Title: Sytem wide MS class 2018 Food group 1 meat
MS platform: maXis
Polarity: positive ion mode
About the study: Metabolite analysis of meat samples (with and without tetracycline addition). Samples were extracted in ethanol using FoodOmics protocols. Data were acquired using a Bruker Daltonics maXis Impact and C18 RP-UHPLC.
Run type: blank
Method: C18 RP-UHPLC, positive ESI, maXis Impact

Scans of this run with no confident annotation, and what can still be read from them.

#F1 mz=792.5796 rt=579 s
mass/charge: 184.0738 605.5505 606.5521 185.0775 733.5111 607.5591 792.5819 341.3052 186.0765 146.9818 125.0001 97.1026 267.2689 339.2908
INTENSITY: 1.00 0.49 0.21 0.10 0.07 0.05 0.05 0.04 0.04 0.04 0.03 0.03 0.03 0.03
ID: Best ion formula, uncertain: C44H82NNaO7P+. What was isolated is the M+2 isotope of that ion. (p = 0.57)

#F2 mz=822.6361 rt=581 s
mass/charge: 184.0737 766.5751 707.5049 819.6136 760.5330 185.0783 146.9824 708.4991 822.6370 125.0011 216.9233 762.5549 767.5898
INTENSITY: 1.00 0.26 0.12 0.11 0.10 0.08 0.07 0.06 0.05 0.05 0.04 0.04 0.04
annotation: - [C44H81NO7P+ loss of C4H8] [C41H72O7P+] - - - - [C40H71NO7P+] [C48H89NO7P+ (precursor)] - - - -
ID: C48H89NO7P+; most likely C48H88NO7P as [M+H]+. No structure assigned. (p = 0.85)

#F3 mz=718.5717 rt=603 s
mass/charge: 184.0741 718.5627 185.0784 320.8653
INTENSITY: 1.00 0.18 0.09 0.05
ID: Probably PC O-32:1, C40H80NO7P, as [M+H]+. (p = 0.81)

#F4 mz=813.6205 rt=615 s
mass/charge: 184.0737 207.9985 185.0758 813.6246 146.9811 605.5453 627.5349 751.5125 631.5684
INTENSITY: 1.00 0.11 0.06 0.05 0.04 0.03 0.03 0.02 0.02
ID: Probably PC 38:3, C46H86NO8P, as [M+H]+. What was isolated is the M+1 isotope of that ion. (p = 0.83)
